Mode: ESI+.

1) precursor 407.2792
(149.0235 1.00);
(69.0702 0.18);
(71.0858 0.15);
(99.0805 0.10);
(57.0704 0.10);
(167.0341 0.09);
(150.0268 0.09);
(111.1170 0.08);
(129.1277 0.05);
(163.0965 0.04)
Likely formula C24H38O5 ([M+H]+, ion C24H39O5+). It comes off at 6.3 min.
Fragment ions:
  57.0704 C4H9+
  69.0702 C5H9+
  71.0858 C5H11+
  99.0805 C6H11O+
  111.1170 C8H15+
  129.1277 C8H17O+
  149.0235 C8H5O3+
  163.0965 C7H15O4+
  167.0341 C8H7O4+

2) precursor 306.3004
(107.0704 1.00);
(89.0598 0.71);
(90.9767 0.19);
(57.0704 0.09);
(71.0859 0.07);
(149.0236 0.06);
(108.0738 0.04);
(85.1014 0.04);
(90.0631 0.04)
[M+NH4]+ of C17H36O3; a weak lead is 2-(2-tridecoxyethoxy)ethanol, CCCCCCCCCCCCCOCCOCCO or something close to it. It comes off at 6.3 min.
Fragment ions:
  57.0704 C4H9+
  71.0859 C5H11+
  85.1014 C6H13+
  107.0704 C4H11O3+
Ranked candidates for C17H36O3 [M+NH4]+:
  2-(2-tridecoxyethoxy)ethanol, CCCCCCCCCCCCCOCCOCCO, p=65%
  other, p=35%

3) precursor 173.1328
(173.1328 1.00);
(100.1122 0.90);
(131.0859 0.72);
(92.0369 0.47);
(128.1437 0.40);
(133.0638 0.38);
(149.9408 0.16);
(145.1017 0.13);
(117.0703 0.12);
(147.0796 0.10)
Ion formula C13H17+; adduct and structure open. This scan alone may not settle the call. Much of the strong signal is not assigned to this ion. It comes off at 6.9 min.

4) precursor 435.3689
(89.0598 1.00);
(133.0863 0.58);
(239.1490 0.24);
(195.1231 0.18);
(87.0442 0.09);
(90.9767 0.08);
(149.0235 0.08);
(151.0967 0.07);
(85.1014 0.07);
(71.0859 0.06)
[M+H]+ of C24H50O6; a weak lead is CCCCCCCCCCCCCCOCCOCCOCCOCCOCCO or something close to it. It comes off at 6.6 min.
Fragment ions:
  71.0859 C5H11+
  85.1014 C6H13+
  87.0442 C4H7O2+
  151.0967 C6H15O4+
  195.1231 C8H19O5+
  239.1490 C10H23O6+
Ranked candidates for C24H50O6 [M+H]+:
  CCCCCCCCCCCCCCOCCOCCOCCOCCOCCO, p=50%
  other, p=50%

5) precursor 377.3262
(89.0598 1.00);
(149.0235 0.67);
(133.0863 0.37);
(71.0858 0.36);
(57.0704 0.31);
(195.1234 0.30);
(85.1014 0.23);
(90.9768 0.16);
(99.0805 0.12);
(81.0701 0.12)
[M+H]+ of C21H44O5; a weak lead is 2-[2-[2-(2-tridecoxyethoxy)ethoxy]ethoxy]ethanol, CCCCCCCCCCCCCOCCOCCOCCOCCO or something close to it. Likely class: Organooxygen compounds. It comes off at 6.4 min.
Fragment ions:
  57.0704 C4H9+
  71.0858 C5H11+
  81.0701 C6H9+
  85.1014 C6H13+
  99.0805 C6H11O+
  195.1234 C8H19O5+
Ranked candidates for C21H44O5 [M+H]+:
  2-[2-[2-(2-tridecoxyethoxy)ethoxy]ethoxy]ethanol, CCCCCCCCCCCCCOCCOCCOCCOCCO, p=53%
  other, p=47%

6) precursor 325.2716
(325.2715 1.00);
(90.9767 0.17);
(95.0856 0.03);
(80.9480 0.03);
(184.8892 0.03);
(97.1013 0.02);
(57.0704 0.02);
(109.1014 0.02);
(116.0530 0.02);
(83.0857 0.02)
Ion formula C18H38NaO3+; adduct and structure open. Another ion of the same compound would help confirm this. It comes off at 6.8 min.

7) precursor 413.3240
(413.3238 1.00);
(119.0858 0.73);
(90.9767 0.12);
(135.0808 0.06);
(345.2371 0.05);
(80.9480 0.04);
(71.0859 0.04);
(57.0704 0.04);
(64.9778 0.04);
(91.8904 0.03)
[M+Na]+ of C22H46O5; a weak lead is 2-[2-[2-(2-tetradecoxyethoxy)ethoxy]ethoxy]ethanol, CCCCCCCCCCCCCCOCCOCCOCCOCCO or something close to it. Likely class: Organooxygen compounds. Another ion of the same compound would help confirm this. It comes off at 6.6 min.
Fragment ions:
  57.0704 C4H9+
  71.0859 C5H11+
  119.0858 C9H11+
  135.0808 C9H11O+
  413.3238 C22H46NaO5+ precursor

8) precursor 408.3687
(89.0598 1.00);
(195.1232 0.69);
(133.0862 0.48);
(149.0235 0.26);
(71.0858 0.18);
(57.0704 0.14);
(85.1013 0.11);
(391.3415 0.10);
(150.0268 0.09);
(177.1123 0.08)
[M+NH4]+ of C22H46O5; a weak lead is 2-[2-[2-(2-tetradecoxyethoxy)ethoxy]ethoxy]ethanol, CCCCCCCCCCCCCCOCCOCCOCCOCCO or something close to it. Likely class: Organooxygen compounds. It comes off at 6.8 min.
Fragment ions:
  57.0704 C4H9+
  71.0858 C5H11+
  85.1013 C6H13+
  195.1232 C8H19O5+
  391.3415 C22H47O5+
Ranked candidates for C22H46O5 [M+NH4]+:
  2-[2-[2-(2-tetradecoxyethoxy)ethoxy]ethoxy]ethanol, CCCCCCCCCCCCCCOCCOCCOCCOCCO, p=61%
  other, p=39%

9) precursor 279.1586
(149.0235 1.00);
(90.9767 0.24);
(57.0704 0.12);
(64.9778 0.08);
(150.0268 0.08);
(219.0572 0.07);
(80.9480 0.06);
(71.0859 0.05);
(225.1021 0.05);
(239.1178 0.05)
Likely formula C16H22O4 ([M+H]+, ion C16H23O4+). Likely class: Benzene and substituted derivatives. It comes off at 6.3 min.
Fragment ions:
  57.0704 C4H9+
  71.0859 C5H11+
  149.0235 C8H5O3+
Ranked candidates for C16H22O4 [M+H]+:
  Dibutyl phthalate, CCCCOC(=O)c1ccccc1C(=O)OCCCC, p=28%
  O=C1CCC2(CC1)OOC1(O2)C2CC3CC(C2)CC1C3, p=7%
  Diisobutyl phthalate, CC(C)COC(=O)c1ccccc1C(=O)OCC(C)C, p=6%
  other, p=59%

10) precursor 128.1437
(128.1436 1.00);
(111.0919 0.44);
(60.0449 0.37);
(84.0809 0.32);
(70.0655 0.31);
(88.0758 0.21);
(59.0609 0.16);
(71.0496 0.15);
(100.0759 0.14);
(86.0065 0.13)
Best ion formula, uncertain: C8H18N+. This spectrum alone may not be enough to confirm it. It comes off at 6.5 min.

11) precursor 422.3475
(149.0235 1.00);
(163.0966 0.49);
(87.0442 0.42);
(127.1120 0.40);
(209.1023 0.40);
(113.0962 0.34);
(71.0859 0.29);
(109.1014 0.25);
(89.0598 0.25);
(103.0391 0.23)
Likely formula C22H44O6 ([M+NH4]+, ion C22H48NO6+). It comes off at 6.6 min.
Fragment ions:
  71.0859 C5H11+
  87.0442 C4H7O2+
  103.0391 C4H7O3+
  109.1014 C8H13+
  113.0962 C7H13O+
  127.1120 C8H15O+
  163.0966 C7H15O4+
  209.1023 C8H17O6+

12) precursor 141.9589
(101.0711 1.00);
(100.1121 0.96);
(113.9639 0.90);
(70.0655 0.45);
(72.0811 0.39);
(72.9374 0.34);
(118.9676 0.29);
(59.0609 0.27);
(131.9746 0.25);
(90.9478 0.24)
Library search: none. No formula scored well. Losses from the precursor: CO to 113.9639. It comes off at 6.8 min.

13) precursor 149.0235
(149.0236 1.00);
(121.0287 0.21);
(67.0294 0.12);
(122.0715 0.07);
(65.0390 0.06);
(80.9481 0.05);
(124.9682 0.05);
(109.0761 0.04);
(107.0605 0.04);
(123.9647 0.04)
Ion formula C8H5O3+; adduct and structure open. It comes off at 6.8 min.

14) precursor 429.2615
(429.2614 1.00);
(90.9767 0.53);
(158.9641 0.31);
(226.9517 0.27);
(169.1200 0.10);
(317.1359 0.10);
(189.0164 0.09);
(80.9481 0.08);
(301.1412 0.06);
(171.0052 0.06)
Likely formula C24H38O5 ([M+Na]+, ion C24H38NaO5+). Much of the strong signal is not assigned to this ion. It comes off at 6.3 min.

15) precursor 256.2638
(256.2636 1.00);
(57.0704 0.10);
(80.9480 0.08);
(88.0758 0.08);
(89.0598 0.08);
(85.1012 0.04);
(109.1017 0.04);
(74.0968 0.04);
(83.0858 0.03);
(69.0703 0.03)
Likely formula C16H33NO ([M+H]+, ion C16H34NO+). It comes off at 6.5 min.
Fragment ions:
  57.0704 C4H9+
  69.0703 C5H9+
  74.0968 C4H12N+
  83.0858 C6H11+
  85.1012 C6H13+
  88.0758 C4H10NO+
  109.1017 C8H13+
  256.2636 C16H34NO+ precursor
Ranked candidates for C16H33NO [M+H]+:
  Palmitamide, CCCCCCCCCCCCCCCC(N)=O, p=16%
  other, p=84%

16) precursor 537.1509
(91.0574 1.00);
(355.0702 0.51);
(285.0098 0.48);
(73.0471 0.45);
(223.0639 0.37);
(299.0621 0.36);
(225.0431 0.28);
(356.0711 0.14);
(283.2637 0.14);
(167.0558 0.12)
Reads as siloxane background ion. It comes off at 6.9 min.

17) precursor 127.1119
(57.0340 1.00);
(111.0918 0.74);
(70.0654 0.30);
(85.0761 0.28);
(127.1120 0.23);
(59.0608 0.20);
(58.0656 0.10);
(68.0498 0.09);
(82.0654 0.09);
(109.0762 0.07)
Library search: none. No formula scored well. Fragments with one fitting formula: 111.0918 C6H11N2+, 85.0761 C4H9N2+, 82.0654 C5H8N+, 70.0654 C4H8N+, 68.0498 C4H6N+, 59.0608 C2H7N2+, 58.0656 C3H8N+, 57.0340 C3H5O+. Commonly read as 70.0654 (proline immonium), though other structures fit. It comes off at 6.7 min.

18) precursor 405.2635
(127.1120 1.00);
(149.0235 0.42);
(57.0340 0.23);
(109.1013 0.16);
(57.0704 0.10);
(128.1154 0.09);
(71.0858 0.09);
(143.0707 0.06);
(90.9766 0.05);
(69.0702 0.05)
Likely formula C24H36O5 ([M+H]+, ion C24H37O5+). Likely class: Benzene and substituted derivatives. It comes off at 6.7 min.
Fragment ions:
  57.0340 C3H5O+
  57.0704 C4H9+
  69.0702 C5H9+
  71.0858 C5H11+
  109.1013 C8H13+
  127.1120 C8H15O+
  143.0707 C7H11O3+
  149.0235 C8H5O3+

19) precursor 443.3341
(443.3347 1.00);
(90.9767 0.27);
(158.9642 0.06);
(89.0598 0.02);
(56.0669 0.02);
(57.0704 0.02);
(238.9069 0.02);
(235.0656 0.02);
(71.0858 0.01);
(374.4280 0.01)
Best ion formula, uncertain: C23H48NaO6+. Another ion of the same compound would help confirm this. It comes off at 6.3 min.

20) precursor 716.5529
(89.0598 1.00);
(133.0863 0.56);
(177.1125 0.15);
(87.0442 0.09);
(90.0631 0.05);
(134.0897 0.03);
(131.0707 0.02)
Likely formula C36H74O12 ([M+NH4]+, ion C36H78NO12+). It comes off at 6.4 min.
Fragment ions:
  87.0442 C4H7O2+
  89.0598 C4H9O2+
  133.0863 C6H13O3+
  177.1125 C8H17O4+
Ranked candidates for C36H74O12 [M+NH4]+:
  CCCCCCCCCCCCCCOCCOCCOCCOCCOCCOCCOCCOCCOCCOCCOCCO, p=46%
  other, p=54%

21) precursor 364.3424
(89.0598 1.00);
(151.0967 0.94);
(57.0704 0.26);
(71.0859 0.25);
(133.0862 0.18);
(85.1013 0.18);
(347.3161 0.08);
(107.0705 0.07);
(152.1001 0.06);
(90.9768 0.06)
[M+NH4]+ of C20H42O4; a weak lead is 2-[2-(2-tetradecoxyethoxy)ethoxy]ethanol, CCCCCCCCCCCCCCOCCOCCOCCO or something close to it. It comes off at 6.8 min.
Fragment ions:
  57.0704 C4H9+
  71.0859 C5H11+
  85.1013 C6H13+
  107.0705 C4H11O3+
  151.0967 C6H15O4+
  347.3161 C20H43O4+
Ranked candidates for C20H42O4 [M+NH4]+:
  2-[2-(2-tetradecoxyethoxy)ethoxy]ethanol, CCCCCCCCCCCCCCOCCOCCOCCO, p=63%
  other, p=37%

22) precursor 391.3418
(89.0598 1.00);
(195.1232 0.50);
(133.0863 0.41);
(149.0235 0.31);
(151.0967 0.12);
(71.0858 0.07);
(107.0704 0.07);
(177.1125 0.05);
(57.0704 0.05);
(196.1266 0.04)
Likely 2-[2-[2-(2-tetradecoxyethoxy)ethoxy]ethoxy]ethanol, CCCCCCCCCCCCCCOCCOCCOCCOCCO or a close isomer (C22H46O5, [M+H]+). Likely class: Organooxygen compounds. It comes off at 6.6 min.
Fragment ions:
  57.0704 C4H9+
  71.0858 C5H11+
  107.0704 C4H11O3+
  151.0967 C6H15O4+
  195.1232 C8H19O5+
Ranked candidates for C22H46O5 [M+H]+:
  2-[2-[2-(2-tetradecoxyethoxy)ethoxy]ethoxy]ethanol, CCCCCCCCCCCCCCOCCOCCOCCOCCO, p=71%
  other, p=29%

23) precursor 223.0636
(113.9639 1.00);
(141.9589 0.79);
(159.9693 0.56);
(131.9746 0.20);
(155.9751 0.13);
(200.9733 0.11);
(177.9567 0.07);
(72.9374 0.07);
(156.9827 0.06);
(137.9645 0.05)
Reads as inorganic or metal-containing ion. It comes off at 6.4 min.

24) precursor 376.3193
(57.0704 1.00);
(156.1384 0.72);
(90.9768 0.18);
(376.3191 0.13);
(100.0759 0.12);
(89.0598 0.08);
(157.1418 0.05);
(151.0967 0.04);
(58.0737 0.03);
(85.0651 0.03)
Best ion formula, uncertain: C22H43NNaO2+. Another ion of the same compound would help confirm this. It comes off at 6.8 min.
Fragment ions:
  57.0704 C4H9+
  100.0759 C5H10NO+
  156.1384 C9H18NO+
  376.3191 C22H43NNaO2+ precursor

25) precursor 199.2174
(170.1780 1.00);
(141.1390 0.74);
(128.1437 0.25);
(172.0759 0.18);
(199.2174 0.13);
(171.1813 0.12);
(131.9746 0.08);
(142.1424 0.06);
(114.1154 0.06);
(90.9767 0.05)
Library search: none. Formula candidates: C12H27N2+ (61% of fragment height). Fragments with one fitting formula: 141.1390 C8H17N2+, 128.1437 C8H18N+. It comes off at 6.2 min.

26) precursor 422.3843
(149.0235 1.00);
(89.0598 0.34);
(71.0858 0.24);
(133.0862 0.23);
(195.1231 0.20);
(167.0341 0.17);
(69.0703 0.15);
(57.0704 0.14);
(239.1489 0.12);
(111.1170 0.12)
Best ion formula, uncertain: C23H52NO5+. It comes off at 6.4 min.
Fragment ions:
  57.0704 C4H9+
  69.0703 C5H9+
  71.0858 C5H11+
  111.1170 C8H15+
  195.1231 C8H19O5+

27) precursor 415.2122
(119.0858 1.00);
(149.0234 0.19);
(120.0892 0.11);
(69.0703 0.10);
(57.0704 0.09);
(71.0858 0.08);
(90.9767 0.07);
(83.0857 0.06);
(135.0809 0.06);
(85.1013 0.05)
Likely formula C24H30O6 ([M+H]+, ion C24H31O6+). It comes off at 6.7 min.
Fragment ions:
  57.0704 C4H9+
  69.0703 C5H9+
  71.0858 C5H11+
  83.0857 C6H11+
  85.1013 C6H13+
  119.0858 C9H11+
  135.0809 C9H11O+
  149.0234 C8H5O3+
Ranked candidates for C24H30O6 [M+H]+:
  Austinoneol, C=C1C2(C)CC3=C(C)C4(C=CC(=O)OC4(C)C)CCC3(C)C1(C(=O)OC)C(=O)C2O, p=4%
  Talaromycin B, COc1c(C(CC(C)C)OC(C)=O)ccc2oc3c(C(OC)OC)cc(C)cc3c12, p=4%
  Dimethyldibenzylidene sorbitol, Cc1ccc(C2OC3COC(c4ccc(C)c(C)c4)OC3C(C(O)CO)O2)cc1C, p=4%
  other, p=88%

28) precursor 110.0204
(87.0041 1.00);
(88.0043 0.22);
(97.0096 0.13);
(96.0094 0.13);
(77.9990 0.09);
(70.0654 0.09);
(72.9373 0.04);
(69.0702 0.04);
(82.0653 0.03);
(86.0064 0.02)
Likely magnesium adduct ion: MgC2H4N3O+. It comes off at 6.3 min.

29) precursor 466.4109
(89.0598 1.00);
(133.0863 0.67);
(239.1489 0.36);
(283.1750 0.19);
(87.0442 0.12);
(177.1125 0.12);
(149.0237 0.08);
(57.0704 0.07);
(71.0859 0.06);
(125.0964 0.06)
Best ion formula, uncertain: C25H56NO6+. It comes off at 6.3 min.
Fragment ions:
  57.0704 C4H9+
  71.0859 C5H11+
  87.0442 C4H7O2+
  125.0964 C8H13O+
  239.1489 C10H23O6+
Ranked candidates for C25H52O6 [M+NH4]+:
  CCCCCCCCCCCCCCCOCCOCCOCCOCCOCCO, p=16%
  CCCCCCCCCCCCCC(C)OCCOCCOCCOCCOCCO (in silico), p=8%
  other, p=76%

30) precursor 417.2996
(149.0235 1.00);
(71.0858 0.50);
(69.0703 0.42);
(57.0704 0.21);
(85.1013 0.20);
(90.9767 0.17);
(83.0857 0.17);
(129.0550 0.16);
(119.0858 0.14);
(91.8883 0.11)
Best ion formula, uncertain: C26H41O4+. It comes off at 6.7 min.
Fragment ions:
  57.0704 C4H9+
  69.0703 C5H9+
  71.0858 C5H11+
  83.0857 C6H11+
  85.1013 C6H13+
  119.0858 C9H11+
  129.0550 C6H9O3+
  149.0235 C8H5O3+

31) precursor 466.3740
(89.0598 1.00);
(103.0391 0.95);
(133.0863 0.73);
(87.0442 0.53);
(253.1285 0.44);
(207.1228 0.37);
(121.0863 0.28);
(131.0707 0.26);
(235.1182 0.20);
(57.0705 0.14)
Likely formula C24H48O7 ([M+NH4]+, ion C24H52NO7+). It comes off at 6.6 min.
Fragment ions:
  57.0705 C4H9+
  87.0442 C4H7O2+
  103.0391 C4H7O3+
  121.0863 C5H13O3+
  131.0707 C6H11O3+
  207.1228 C9H19O5+
  235.1182 C10H19O6+
  253.1285 C10H21O7+

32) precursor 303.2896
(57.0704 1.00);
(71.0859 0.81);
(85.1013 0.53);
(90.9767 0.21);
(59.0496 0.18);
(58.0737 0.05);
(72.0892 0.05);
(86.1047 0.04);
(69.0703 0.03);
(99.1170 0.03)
[M+H]+ of C18H38O3; a weak lead is 1-(1-dodecoxypropan-2-yloxy)propan-2-ol, CCCCCCCCCCCCOCC(C)OCC(C)O or something close to it. Likely class: Organooxygen compounds. It comes off at 6.8 min.
Fragment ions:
  57.0704 C4H9+
  59.0496 C3H7O+
  71.0859 C5H11+
  85.1013 C6H13+
Ranked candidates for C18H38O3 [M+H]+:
  1-(1-dodecoxypropan-2-yloxy)propan-2-ol, CCCCCCCCCCCCOCC(C)OCC(C)O, p=53%
  2-(2-dodecoxypropoxy)propan-1-ol, CCCCCCCCCCCCOC(C)COC(C)CO, p=8%
  2-(2-tetradecoxyethoxy)ethanol, CCCCCCCCCCCCCCOCCOCCO, p=3%
  other, p=36%

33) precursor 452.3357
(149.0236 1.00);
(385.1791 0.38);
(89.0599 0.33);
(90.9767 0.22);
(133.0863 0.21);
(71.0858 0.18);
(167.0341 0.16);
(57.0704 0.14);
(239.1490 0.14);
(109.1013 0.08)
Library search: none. No formula scored well. Fragments with one fitting formula: 133.0863 C6H13O3+, 109.1013 C8H13+, 89.0599 C4H9O2+, 71.0858 C5H11+, 57.0704 C4H9+. Commonly read as 133.0863 (polyethylene glycol unit), 89.0599 (polyethylene glycol unit), though other structures fit. It comes off at 6.5 min.

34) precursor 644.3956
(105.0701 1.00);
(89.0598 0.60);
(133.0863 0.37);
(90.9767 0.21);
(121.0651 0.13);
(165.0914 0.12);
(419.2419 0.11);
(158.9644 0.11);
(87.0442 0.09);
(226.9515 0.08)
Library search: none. No formula scored well. Fragments with one fitting formula: 165.0914 C10H13O2+, 133.0863 C6H13O3+, 121.0651 C8H9O+, 105.0701 C8H9+, 89.0598 C4H9O2+, 87.0442 C4H7O2+. Commonly read as 133.0863 (polyethylene glycol unit), 89.0598 (polyethylene glycol unit), though other structures fit. It comes off at 6.3 min.

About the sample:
Mass spectrometer: Q Exactive
Run type: blank
Title: Mono-Colonized GF Reporter Mice
Keywords: Germ-free, Mouse
